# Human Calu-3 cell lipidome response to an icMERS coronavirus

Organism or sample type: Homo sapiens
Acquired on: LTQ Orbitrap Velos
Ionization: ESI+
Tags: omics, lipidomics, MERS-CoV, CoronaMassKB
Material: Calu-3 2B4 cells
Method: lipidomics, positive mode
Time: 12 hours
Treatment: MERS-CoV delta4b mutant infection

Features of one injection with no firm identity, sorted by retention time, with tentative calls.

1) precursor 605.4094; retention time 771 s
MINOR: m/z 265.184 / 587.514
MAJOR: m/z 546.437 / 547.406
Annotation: Formula candidates: C41H53N2O2+ (47% of fragment height).

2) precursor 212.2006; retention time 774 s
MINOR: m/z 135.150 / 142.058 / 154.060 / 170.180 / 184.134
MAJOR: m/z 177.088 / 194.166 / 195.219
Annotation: Best ion formula, uncertain: C13H26NO+. Much of the strong signal is not assigned to this ion.

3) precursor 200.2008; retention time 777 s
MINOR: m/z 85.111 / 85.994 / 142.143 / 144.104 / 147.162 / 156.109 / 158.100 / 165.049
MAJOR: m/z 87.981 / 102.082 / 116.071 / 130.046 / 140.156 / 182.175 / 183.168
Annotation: Best ion formula, uncertain: C12H26NO+.
